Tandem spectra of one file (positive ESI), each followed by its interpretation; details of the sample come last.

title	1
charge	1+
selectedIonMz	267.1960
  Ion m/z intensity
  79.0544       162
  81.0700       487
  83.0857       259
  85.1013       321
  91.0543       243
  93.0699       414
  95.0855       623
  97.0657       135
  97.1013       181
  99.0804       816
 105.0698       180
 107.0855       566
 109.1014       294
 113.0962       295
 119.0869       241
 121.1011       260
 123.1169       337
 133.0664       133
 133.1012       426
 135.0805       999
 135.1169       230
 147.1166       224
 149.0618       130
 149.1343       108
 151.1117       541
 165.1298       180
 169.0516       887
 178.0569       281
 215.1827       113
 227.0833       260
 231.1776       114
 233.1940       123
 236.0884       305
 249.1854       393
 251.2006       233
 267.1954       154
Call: Tentatively the lipid FA 16:3;O (C16H26O3, [M+H]+). (p = 0.51). It comes off at 5.6 min.
Assigned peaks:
  79.0544 = C6H7+
  81.0700 = C6H9+
  83.0857 = C6H11+
  85.1013 = C6H13+
  91.0543 = C7H7+
  93.0699 = C7H9+
  95.0855 = C7H11+
  97.0657 = C6H9O+
  97.1013 = C7H13+
  99.0804 = C6H11O+
  105.0698 = C8H9+
  107.0855 = C8H11+
  109.1014 = C8H13+
  113.0962 = C7H13O+
  133.1012 = C10H13+
  135.0805 = C9H11O+
  147.1166 = C11H15+
  151.1117 = C10H15O+
  249.1854 = C16H25O2+
  267.1954 = C16H27O3+ precursor

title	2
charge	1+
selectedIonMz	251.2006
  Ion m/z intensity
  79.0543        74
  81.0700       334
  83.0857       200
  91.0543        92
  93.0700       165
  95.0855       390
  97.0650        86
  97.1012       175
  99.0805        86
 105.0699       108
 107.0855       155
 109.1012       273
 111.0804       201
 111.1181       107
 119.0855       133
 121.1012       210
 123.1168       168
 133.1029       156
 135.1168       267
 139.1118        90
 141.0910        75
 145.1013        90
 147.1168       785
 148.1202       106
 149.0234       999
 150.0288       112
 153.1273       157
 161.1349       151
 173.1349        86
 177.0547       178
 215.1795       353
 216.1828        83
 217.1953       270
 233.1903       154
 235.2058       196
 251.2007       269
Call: Composition C16H27O2+; not identified further. (p = 1.00). It comes off at 5.7 min.
Assigned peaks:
  79.0543 = C6H7+
  81.0700 = C6H9+
  83.0857 = C6H11+
  91.0543 = C7H7+
  93.0700 = C7H9+
  95.0855 = C7H11+
  97.0650 = C6H9O+
  97.1012 = C7H13+
  99.0805 = C6H11O+
  105.0699 = C8H9+
  107.0855 = C8H11+
  109.1012 = C8H13+
  111.0804 = C7H11O+
  119.0855 = C9H11+
  139.1118 = C9H15O+
  141.0910 = C8H13O2+
  147.1168 = C11H15+
  153.1273 = C10H17O+
  215.1795 = C16H23+
  233.1903 = C16H25O+
  251.2007 = C16H27O2+ precursor

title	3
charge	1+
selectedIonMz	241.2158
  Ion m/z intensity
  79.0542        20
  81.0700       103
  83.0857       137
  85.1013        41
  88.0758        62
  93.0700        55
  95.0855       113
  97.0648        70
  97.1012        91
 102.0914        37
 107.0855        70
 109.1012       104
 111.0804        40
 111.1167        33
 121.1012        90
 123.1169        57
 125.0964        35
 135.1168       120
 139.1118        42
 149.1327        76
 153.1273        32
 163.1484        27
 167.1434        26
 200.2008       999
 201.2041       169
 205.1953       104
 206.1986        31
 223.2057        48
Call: Best ion formula, uncertain: C15H29O2+. Much of the strong signal is not assigned to this ion. It comes off at 5.7 min.

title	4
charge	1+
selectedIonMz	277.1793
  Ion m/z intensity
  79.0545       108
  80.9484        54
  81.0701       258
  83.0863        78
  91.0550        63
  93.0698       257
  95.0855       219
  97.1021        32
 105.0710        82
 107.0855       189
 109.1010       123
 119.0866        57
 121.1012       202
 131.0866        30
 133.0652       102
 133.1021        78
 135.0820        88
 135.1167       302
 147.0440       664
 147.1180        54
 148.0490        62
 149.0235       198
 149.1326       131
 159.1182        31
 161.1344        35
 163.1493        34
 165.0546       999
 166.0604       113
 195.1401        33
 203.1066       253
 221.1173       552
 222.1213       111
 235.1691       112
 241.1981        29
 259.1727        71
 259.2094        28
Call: [M+H]+ of C17H24O3; best candidate, uncertain: 3,5-Di-tert-butyl-4-hydroxycinnamic acid, (E)-, CC(C)(C)c1cc(C=CC(=O)O)cc(C(C)(C)C)c1O. (p = 0.69). It comes off at 5.7 min.
Structure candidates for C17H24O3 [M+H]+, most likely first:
  69% 3,5-Di-tert-butyl-4-hydroxycinnamic acid, (E)-, CC(C)(C)c1cc(C=CC(=O)O)cc(C(C)(C)C)c1O
  31% something else
Assigned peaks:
  79.0545 = C6H7+
  81.0701 = C6H9+
  83.0863 = C6H11+
  91.0550 = C7H7+
  93.0698 = C7H9+
  95.0855 = C7H11+
  107.0855 = C8H11+
  109.1010 = C8H13+
  133.0652 = C9H9O+
  133.1021 = C10H13+
  147.0440 = C9H7O2+
  149.0235 = C8H5O3+
  149.1326 = C11H17+
  165.0546 = C9H9O3+
  203.1066 = C13H15O2+
  221.1173 = C13H17O3+
  235.1691 = C15H23O2+

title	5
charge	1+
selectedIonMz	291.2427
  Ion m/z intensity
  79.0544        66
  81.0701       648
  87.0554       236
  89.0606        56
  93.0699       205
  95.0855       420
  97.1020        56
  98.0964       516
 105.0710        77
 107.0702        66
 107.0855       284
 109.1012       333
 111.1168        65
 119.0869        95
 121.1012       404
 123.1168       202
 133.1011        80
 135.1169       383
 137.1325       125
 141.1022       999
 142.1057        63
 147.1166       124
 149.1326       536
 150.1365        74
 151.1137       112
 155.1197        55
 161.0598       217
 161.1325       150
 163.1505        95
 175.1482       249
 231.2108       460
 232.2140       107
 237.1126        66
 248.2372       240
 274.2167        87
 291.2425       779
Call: Best ion formula, uncertain: C18H31N2O+. (p = 0.89). It comes off at 5.7 min.
Assigned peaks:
  79.0544 = C6H7+
  81.0701 = C6H9+
  87.0554 = C3H7N2O+
  93.0699 = C7H9+
  95.0855 = C7H11+
  97.1020 = C7H13+
  98.0964 = C6H12N+
  107.0855 = C8H11+
  109.1012 = C8H13+
  111.1168 = C8H15+
  133.1011 = C10H13+
  137.1325 = C10H17+
  141.1022 = C7H13N2O+
  147.1166 = C11H15+
  149.1326 = C11H17+
  161.1325 = C12H17+
  175.1482 = C13H19+
  231.2108 = C17H27+
  248.2372 = C17H30N+
  274.2167 = C18H28NO+
  291.2425 = C18H31N2O+ precursor

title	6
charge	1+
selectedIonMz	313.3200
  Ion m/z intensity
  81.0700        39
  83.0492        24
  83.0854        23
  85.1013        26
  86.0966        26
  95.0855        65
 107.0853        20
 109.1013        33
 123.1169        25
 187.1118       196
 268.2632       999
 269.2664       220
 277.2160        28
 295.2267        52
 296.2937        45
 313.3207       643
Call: Likely N-[3-(dimethylamino)propyl]tetradecanamide, CCCCCCCCCCCCCC(=O)NCCCN(C)C or a close isomer (C19H40N2O, [M+H]+). Likely class: Fatty Acyls. (p = 0.78). It comes off at 5.7 min.
Structure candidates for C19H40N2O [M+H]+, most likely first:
  78% N-[3-(dimethylamino)propyl]tetradecanamide, CCCCCCCCCCCCCC(=O)NCCCN(C)C
  22% something else
Assigned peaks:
  95.0855 = C7H11+
  268.2632 = C17H34NO+
  296.2937 = C19H38NO+
  313.3207 = C19H41N2O+ precursor

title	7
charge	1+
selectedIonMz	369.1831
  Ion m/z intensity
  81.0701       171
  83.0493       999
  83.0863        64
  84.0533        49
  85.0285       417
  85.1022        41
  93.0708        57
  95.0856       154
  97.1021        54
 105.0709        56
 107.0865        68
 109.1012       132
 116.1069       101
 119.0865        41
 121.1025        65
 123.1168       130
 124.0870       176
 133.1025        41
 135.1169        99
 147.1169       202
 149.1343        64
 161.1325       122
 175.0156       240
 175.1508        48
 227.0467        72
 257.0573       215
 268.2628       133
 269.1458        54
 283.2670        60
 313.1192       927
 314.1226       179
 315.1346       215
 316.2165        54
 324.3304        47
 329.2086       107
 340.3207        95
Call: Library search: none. Formula: undetermined. Neutral losses: C4H8 to 313.1192. Small ions: 161.1325 C12H17+, 147.1169 C11H15+, 109.1012 C8H13+, 107.0865 C8H11+, 97.1021 C7H13+, 95.0856 C7H11+, 93.0708 C7H9+, 85.0285 C4H5O2+, 83.0863 C6H11+, 81.0701 C6H9+. It comes off at 5.7 min.

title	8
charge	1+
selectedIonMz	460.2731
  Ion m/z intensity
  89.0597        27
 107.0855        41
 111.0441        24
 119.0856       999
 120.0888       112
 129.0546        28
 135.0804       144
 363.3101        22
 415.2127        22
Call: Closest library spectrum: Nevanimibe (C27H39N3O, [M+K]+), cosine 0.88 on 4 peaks; too weak to name it. Formula: undetermined. Small ions: 119.0856 C9H11+. It comes off at 5.8 min.

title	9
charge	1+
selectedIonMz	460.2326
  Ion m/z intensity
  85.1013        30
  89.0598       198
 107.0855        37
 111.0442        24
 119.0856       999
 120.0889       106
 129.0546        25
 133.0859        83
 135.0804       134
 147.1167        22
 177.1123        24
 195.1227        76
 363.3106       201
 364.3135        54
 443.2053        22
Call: Best ion formula, uncertain: C25H34NO7+. (p = 0.77). It comes off at 5.8 min.
Assigned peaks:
  119.0856 = C9H11+
  135.0804 = C9H11O+
  195.1227 = C8H19O5+

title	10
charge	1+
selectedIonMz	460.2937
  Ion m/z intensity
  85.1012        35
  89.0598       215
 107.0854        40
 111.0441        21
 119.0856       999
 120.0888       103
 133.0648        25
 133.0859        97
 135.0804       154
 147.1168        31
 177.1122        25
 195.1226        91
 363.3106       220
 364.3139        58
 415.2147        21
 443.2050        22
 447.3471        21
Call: Tentatively CCCCCCCCCCCCOCCOCCOCCOCCOS(=O)(=O)O or a related isomer (C20H42O8S, [M+NH4]+). Likely class: Organic sulfuric acids and derivatives. This scan alone may not settle the call. (p = 0.68). It comes off at 5.8 min.
Structure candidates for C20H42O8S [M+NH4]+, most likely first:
  68% CCCCCCCCCCCCOCCOCCOCCOCCOS(=O)(=O)O
  32% something else
Assigned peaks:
  89.0598 = C4H9O2+
  119.0856 = C9H11+
  133.0859 = C6H13O3+
  135.0804 = C9H11O+
  195.1226 = C8H19O5+
  363.3106 = C20H43O5+

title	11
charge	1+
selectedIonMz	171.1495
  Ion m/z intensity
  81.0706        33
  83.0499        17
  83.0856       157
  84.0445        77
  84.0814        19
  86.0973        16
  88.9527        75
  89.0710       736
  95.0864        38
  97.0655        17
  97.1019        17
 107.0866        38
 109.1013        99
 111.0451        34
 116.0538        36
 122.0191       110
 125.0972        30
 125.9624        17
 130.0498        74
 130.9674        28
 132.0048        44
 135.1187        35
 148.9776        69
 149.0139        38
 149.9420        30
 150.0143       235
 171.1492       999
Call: C9H19N2O+; most likely C9H18N2O as [M+H]+. No structure assigned. (p = 0.71). It comes off at 5.8 min.
Assigned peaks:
  81.0706 = C6H9+
  83.0856 = C6H11+
  84.0445 = C4H6NO+
  89.0710 = C3H9N2O+
  95.0864 = C7H11+
  109.1013 = C8H13+
  171.1492 = C9H19N2O+ precursor

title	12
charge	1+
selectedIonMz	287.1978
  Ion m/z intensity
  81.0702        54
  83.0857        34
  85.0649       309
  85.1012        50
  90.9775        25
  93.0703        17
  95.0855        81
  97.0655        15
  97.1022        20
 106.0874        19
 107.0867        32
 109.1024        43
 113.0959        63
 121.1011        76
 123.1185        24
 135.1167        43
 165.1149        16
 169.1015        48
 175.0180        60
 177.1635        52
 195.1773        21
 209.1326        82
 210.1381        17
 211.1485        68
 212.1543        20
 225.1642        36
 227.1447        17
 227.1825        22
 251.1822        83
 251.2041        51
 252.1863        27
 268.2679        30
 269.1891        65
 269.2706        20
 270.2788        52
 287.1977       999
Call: Best ion formula, uncertain: C17H28NaO2+. Another ion of the same compound would help confirm this. (p = 0.71). It comes off at 5.8 min.
Assigned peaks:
  81.0702 = C6H9+
  83.0857 = C6H11+
  85.0649 = C5H9O+
  85.1012 = C6H13+
  93.0703 = C7H9+
  95.0855 = C7H11+
  97.0655 = C6H9O+
  97.1022 = C7H13+
  113.0959 = C7H13O+
  177.1635 = C13H21+
  269.1891 = C17H26NaO+
  287.1977 = C17H28NaO2+ precursor

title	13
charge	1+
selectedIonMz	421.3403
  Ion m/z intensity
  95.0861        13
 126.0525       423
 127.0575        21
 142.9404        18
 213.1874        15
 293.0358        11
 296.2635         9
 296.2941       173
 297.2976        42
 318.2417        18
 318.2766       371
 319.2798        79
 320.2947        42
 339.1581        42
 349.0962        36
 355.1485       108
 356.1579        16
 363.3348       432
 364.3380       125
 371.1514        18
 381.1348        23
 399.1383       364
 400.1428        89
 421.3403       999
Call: C23H46N2NaO3+; most likely C23H46N2O3 as [M+Na]+. No structure assigned. Likely class: Carboxylic acids and derivatives. (p = 0.84). It comes off at 5.8 min.
Structure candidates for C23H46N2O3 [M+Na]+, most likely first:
  46% pendecamaine, CCCCCCCCCCCCCCCC(=O)NCCC[N+](C)(C)CC(=O)[O-]
  5% CCCCCCCCC(CCCCCC)C([O-])=NCCC[N+](C)(C)CC(=O)O
  49% something else
Assigned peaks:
  126.0525 = C4H9NNaO2+
  296.2941 = C19H38NO+
  318.2417 = C18H33NNaO2+
  318.2766 = C19H37NNaO+
  320.2947 = C21H38NO+
  421.3403 = C23H46N2NaO3+ precursor

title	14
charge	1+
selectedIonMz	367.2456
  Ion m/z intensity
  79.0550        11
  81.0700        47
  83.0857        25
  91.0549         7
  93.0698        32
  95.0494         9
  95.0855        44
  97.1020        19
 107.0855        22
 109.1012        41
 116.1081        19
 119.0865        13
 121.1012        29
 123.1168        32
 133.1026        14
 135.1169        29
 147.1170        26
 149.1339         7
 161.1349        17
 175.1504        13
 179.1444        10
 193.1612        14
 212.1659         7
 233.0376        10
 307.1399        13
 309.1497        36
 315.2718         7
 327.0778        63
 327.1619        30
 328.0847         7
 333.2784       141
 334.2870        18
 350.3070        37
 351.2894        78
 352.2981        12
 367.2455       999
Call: Best ion formula, uncertain: C19H36NaO5+. This scan alone may not settle the call. It comes off at 5.9 min.

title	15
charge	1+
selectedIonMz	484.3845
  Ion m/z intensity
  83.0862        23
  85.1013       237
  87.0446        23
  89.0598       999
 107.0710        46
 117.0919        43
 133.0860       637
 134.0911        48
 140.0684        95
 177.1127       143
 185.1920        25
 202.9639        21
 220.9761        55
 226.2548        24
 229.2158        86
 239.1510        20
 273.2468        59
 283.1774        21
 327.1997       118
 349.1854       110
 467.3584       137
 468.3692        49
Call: Tentatively CCCCCCCCCCOCCOCCOCCOCCOCCOCCOCCO or a related isomer (C24H50O8, [M+NH4]+). Likely class: Organooxygen compounds. (p = 0.64). It comes off at 5.9 min.
Structure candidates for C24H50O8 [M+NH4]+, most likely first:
  64% CCCCCCCCCCOCCOCCOCCOCCOCCOCCOCCO
  36% something else
Assigned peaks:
  85.1013 = C6H13+
  89.0598 = C4H9O2+
  107.0710 = C4H11O3+
  117.0919 = C6H13O2+
  133.0860 = C6H13O3+
  177.1127 = C8H17O4+
  229.2158 = C14H29O2+
  327.1997 = C14H31O8+
  467.3584 = C24H51O8+

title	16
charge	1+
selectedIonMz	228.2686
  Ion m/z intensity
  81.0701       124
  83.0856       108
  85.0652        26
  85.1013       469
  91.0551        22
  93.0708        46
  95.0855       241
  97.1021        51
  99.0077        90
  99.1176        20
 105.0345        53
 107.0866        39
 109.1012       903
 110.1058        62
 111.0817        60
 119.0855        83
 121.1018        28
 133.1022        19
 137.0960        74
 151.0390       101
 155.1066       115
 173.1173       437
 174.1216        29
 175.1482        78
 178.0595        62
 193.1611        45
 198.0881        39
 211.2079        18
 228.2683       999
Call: Composition C15H34N+; not identified further. It comes off at 5.9 min.

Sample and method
The study covers: Homo sapiens, Propionibacterium acnes
MS platform: Q Exactive
Study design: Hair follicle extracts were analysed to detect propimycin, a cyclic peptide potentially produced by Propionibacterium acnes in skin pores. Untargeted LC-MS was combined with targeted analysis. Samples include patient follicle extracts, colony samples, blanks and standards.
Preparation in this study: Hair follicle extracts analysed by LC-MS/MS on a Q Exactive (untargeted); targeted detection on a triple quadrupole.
Dataset: hair follicles propimycin detection
MassIVE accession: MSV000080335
